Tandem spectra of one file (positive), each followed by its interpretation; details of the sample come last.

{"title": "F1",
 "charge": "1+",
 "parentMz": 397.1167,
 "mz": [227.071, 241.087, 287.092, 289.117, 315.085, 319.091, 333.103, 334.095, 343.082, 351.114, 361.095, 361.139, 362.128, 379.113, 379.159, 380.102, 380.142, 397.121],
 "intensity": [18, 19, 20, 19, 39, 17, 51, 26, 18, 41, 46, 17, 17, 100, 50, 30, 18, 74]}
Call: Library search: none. No formula scored well. Precursor loses HCl to 361.139, 2 H2O to 361.095. It comes off at 1.9 min.

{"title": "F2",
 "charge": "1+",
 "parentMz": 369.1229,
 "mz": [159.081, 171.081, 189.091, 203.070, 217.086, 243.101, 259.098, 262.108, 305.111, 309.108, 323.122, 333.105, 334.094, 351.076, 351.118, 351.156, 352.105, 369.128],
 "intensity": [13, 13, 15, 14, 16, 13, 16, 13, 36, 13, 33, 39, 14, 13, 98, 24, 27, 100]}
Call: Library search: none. No formula scored well. It comes off at 1.9 min.

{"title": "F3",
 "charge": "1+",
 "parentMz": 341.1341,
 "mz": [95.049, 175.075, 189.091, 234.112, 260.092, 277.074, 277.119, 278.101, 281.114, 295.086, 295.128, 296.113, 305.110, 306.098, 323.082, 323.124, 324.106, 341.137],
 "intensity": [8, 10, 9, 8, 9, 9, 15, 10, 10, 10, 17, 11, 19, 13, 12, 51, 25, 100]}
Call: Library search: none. No formula scored well. Precursor loses H2O to 323.124, H2O + NH3 to 306.098, CH2O2 to 295.128, CH2O2 + H2O to 277.119. Low-mass fragments fit 95.049 C6H7O+. It comes off at 1.9 min.

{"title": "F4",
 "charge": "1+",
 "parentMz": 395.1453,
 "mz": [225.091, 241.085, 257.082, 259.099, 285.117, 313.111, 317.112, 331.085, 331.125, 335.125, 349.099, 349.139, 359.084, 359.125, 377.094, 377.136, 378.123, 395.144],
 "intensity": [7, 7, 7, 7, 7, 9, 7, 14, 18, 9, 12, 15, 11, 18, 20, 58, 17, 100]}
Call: Best ion formula, uncertain: C18H23N2O8+. This scan alone may not settle the call. It comes off at 2.0 min.

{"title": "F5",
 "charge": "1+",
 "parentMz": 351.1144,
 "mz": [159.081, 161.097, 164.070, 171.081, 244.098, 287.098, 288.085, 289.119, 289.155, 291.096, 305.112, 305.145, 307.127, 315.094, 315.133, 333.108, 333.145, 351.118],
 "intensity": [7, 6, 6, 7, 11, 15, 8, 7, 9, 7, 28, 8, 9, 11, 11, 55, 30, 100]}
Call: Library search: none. No formula scored well. Precursor loses 2 H2O to 315.094, CH2O2 + H2O to 287.098. It comes off at 1.9 min.

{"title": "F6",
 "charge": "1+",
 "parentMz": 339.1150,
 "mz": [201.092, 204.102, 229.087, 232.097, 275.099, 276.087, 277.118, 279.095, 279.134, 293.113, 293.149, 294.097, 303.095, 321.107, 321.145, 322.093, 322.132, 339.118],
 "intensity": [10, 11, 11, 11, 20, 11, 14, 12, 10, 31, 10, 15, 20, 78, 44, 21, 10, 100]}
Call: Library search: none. No formula scored well. Precursor loses 2 H2O to 303.095, C2H4O2 to 279.095, CH2O2 + H2O to 275.099. It comes off at 2.0 min.

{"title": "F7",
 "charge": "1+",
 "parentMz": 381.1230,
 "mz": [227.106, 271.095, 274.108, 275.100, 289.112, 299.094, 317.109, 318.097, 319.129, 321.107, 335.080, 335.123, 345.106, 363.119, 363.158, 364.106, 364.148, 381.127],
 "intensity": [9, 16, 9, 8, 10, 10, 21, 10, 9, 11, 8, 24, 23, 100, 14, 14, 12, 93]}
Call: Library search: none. No formula scored well. It comes off at 2.0 min.

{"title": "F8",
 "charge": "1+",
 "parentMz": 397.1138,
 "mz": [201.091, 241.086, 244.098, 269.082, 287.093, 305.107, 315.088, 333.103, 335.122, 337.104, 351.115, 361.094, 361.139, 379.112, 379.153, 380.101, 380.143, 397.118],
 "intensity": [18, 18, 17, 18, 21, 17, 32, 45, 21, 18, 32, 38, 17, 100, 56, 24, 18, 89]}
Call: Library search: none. No formula scored well. Precursor loses 2 H2O to 361.094. It comes off at 2.0 min.

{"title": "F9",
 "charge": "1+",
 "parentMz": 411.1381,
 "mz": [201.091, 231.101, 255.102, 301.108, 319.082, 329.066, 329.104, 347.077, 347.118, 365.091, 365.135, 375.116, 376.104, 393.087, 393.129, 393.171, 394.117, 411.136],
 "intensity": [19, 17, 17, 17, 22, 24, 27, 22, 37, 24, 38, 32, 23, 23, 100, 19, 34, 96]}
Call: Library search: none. No formula scored well. Precursor loses 2 H2O to 375.116. It comes off at 2.0 min.

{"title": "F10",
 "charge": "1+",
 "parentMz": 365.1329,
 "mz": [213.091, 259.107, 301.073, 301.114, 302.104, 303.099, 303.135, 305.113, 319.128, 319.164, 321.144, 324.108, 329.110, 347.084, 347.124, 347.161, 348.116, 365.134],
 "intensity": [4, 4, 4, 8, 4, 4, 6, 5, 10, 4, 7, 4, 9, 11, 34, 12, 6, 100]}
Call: Best ion formula, uncertain: C17H21N2O7+. Estimated probability 0.65. It comes off at 2.0 min.
Peak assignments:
  m/z 213.091 C14H13O2+
  m/z 259.107 C14H15N2O3+
  m/z 301.114 C13H19NO7+•
  m/z 303.099 C15H15N2O5+ (loss of C2H6O2)
  m/z 303.135 C16H19N2O4+ (loss of CH2O3)
  m/z 305.113 C15H17N2O5+ (loss of C2H4O2)
  m/z 319.128 C16H19N2O5+ (loss of CH2O2)
  m/z 321.144 C16H21N2O5+ (loss of CO2)
  m/z 324.108 C15H18NO7+ (loss of C2H3N)
  m/z 347.124 C17H19N2O6+ (loss of H2O)
  m/z 365.134 precursor

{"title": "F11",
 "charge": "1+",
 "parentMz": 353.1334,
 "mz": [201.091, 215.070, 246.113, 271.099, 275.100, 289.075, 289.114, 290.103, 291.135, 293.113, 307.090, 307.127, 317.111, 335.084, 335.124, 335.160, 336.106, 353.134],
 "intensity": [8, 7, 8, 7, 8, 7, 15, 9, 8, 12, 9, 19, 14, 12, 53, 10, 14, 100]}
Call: Best ion formula, uncertain: C16H21N2O7+. Estimated probability 0.60. It comes off at 2.0 min.
Peak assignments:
  m/z 201.091 C13H13O2+
  m/z 215.070 C13H11O3+
  m/z 246.113 C14H16NO3+
  m/z 275.100 C11H17NO7+•
  m/z 290.103 C15H16NO5+ (loss of CH5NO2)
  m/z 293.113 C14H17N2O5+ (loss of C2H4O2)
  m/z 335.124 C16H19N2O6+ (loss of H2O)
  m/z 353.134 precursor

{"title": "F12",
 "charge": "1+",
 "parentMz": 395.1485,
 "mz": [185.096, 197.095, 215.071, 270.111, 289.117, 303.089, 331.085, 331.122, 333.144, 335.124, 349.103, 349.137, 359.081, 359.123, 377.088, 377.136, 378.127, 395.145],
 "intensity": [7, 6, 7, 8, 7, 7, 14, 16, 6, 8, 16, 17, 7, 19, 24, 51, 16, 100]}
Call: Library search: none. No formula scored well. It comes off at 2.0 min.

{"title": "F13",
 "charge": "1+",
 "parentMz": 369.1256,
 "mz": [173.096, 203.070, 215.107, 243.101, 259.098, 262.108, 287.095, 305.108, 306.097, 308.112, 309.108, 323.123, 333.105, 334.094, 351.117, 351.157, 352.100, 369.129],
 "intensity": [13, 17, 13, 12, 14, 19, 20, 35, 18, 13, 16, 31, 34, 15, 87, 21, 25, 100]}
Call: Reads as metal adduct ion. Estimated probability 0.52. It comes off at 2.0 min.

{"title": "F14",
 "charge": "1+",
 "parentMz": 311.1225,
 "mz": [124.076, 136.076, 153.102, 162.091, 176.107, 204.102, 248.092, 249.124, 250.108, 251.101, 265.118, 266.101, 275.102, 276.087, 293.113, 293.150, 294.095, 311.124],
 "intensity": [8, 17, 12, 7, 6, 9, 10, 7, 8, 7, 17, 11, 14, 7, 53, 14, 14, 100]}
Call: Ion C14H19N2O6+, likely [M+H]+ of C14H18N2O6; structure open. This scan alone may not settle the call. Estimated probability 0.74. It comes off at 1.9 min.
Peak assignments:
  m/z 124.076 C7H10NO+
  m/z 136.076 C8H10NO+
  m/z 153.102 C8H13N2O+
  m/z 162.091 C10H12NO+
  m/z 176.107 C11H14NO+
  m/z 204.102 C12H14NO2+
  m/z 248.092 C13H14NO4+ (loss of CH5NO2)
  m/z 249.124 C13H17N2O3+ (loss of CH2O3)
  m/z 250.108 C13H16NO4+ (loss of CH3NO2)
  m/z 265.118 C13H17N2O4+ (loss of CH2O2)
  m/z 275.102 C14H15N2O4+ (loss of 2 H2O)
  m/z 276.087 C14H14NO5+ (loss of H2O + NH3)
  m/z 293.113 C14H17N2O5+ (loss of H2O)
  m/z 311.124 precursor
Possible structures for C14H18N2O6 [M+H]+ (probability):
  0.13 NC(=O)CCC(NC(Cc1ccc(O)cc1)C(=O)O)C(=O)O
  0.87 not listed

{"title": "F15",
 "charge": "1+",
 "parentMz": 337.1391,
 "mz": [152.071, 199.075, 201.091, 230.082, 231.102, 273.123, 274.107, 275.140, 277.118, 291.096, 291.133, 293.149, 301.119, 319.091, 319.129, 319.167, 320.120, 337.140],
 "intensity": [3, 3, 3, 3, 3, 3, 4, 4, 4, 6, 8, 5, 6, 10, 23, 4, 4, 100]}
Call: Best ion formula, uncertain: C16H21N2O6+. Estimated probability 0.85. It comes off at 1.9 min.
Peak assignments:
  m/z 152.071 C8H10NO2+
  m/z 199.075 C13H11O2+
  m/z 201.091 C13H13O2+
  m/z 230.082 C13H12NO3+
  m/z 231.102 C14H15O3+
  m/z 273.123 C15H17N2O3+ (loss of CH2O2 + H2O)
  m/z 274.107 C15H16NO4+ (loss of CH5NO2)
  m/z 275.140 C15H19N2O3+ (loss of CH2O3)
  m/z 277.118 C14H17N2O4+ (loss of C2H4O2)
  m/z 291.133 C15H19N2O4+ (loss of CH2O2)
  m/z 293.149 C15H21N2O4+ (loss of CO2)
  m/z 301.119 C16H17N2O4+ (loss of 2 H2O)
  m/z 319.129 C16H19N2O5+ (loss of H2O)
  m/z 337.140 precursor

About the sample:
Source given for the study: environmental samples
Instrument: Q Exactive
Run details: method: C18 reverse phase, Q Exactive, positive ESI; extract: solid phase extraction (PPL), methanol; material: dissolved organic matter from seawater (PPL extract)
Title: Lab ETNP 2017 and 2018
